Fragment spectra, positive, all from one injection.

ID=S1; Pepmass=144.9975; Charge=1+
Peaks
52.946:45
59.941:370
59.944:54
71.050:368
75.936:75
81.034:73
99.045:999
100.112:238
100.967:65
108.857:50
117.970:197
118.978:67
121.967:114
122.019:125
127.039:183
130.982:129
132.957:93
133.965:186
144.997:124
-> Likely inorganic or metal-containing ion. Retention 27 s.

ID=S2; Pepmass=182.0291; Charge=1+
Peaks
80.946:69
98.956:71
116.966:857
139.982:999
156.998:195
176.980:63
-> Likely inorganic or metal-containing ion. Retention 159 s.

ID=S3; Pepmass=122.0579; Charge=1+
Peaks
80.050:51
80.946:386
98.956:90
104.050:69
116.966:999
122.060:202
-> Likely inorganic or metal-containing ion. Retention 216 s.

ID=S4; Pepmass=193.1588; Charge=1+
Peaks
82.871:54
95.085:70 C7H11+ (C6H10O lost)
108.145:51
108.896:54
109.102:145 C8H13+ (C5H8O lost)
119.086:85 C9H11+ (C4H10O lost)
121.079:53
135.117:100 C10H15+ (C3H6O lost)
137.096:801 C9H13O+ (C4H8 lost)
151.112:94 C10H15O+ (C3H6 lost)
175.148:170 C13H19+ (H2O lost)
193.159:999 C13H21O+ precursor
-> Likely formula C13H20O ([M+H]+, ion C13H21O+). Retention 226 s.
Structure candidates for C13H20O [M+H]+, most likely first: Ionone, CC(=O)C=CC1C(C)=CCCC1(C)C: 0.42 | 3,5,5-trimethyl-6-(2-methylprop-1-enyl)cyclohex-3-en-1-one, CC(C)=CC1C(=O)CC(C)=CC1(C)C: 0.04 | none of these: 0.54

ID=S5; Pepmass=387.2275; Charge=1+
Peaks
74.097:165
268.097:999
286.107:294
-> Candidate ion formulas, none certain: C22H31N2O4+ (score 0.20, explains 46%). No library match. Retention 296 s.

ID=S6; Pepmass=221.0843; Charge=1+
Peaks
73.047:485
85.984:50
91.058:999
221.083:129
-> Likely metal adduct ion. This scan alone may not settle the call. Retention 296 s.

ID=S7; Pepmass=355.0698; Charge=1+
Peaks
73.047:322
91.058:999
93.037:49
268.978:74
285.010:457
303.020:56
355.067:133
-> Likely siloxane background ion. Retention 350 s.

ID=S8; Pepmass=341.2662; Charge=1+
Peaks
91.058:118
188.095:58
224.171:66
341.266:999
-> Composition C18H38NaO4+; not identified further. This ion alone may not settle the call. Retention 354 s.

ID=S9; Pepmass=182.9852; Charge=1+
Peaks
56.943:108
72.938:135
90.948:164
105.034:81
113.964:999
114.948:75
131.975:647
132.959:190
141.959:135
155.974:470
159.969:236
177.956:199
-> Likely inorganic or metal-containing ion. Retention 357 s.

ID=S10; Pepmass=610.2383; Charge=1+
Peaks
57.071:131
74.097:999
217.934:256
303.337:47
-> Candidate ion formulas, none certain: C27H42NNaO11P+ (score 0.08, explains 57%). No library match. Retention 374 s.

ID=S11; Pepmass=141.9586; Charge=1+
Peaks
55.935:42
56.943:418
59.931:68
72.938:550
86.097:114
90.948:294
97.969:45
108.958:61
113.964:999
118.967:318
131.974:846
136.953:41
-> Likely inorganic or metal-containing ion. Retention 376 s.

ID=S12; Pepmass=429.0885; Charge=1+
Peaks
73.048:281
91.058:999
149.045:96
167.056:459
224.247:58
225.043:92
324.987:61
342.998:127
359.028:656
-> Likely siloxane background ion. Retention 377 s.

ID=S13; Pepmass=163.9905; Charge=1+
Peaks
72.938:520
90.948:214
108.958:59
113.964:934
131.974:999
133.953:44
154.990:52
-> Likely inorganic or metal-containing ion. Retention 378 s.

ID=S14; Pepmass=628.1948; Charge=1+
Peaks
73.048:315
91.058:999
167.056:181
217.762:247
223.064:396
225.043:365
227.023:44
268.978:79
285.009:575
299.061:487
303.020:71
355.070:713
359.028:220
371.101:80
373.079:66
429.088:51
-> Likely siloxane background ion. Retention 384 s.

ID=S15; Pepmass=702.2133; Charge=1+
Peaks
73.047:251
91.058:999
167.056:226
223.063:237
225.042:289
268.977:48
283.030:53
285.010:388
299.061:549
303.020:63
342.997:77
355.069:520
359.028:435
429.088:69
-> Likely siloxane background ion. Retention 395 s.

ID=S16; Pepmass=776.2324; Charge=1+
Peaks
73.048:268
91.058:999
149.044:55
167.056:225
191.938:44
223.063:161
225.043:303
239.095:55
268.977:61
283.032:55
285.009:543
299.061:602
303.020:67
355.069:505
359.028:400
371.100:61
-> Likely siloxane background ion. Retention 413 s.

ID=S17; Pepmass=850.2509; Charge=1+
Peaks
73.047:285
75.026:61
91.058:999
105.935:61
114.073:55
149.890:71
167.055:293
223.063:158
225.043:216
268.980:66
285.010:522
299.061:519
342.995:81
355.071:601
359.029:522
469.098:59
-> Likely siloxane background ion. Retention 439 s.

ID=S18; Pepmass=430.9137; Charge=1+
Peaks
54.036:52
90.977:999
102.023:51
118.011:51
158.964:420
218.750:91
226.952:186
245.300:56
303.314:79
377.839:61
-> Likely salt cluster ion: C6H6O12Na7+. Retention 445 s.

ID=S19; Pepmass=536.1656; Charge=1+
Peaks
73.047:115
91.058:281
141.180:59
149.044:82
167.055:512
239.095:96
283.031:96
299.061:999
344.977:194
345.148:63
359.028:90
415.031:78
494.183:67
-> Likely siloxane background ion. Retention 450 s.

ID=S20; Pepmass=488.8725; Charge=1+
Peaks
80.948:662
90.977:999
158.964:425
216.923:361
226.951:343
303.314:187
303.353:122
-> Likely inorganic or metal-containing ion. Retention 489 s.

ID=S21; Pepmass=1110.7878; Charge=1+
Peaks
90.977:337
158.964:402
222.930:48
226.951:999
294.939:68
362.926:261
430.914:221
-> Likely salt cluster ion: C16H12O28F6Na15+. Retention 489 s.

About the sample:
Instrument: Q Exactive HF
Run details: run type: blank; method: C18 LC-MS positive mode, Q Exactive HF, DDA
Project: Botrytis-Bacillus - Interaction
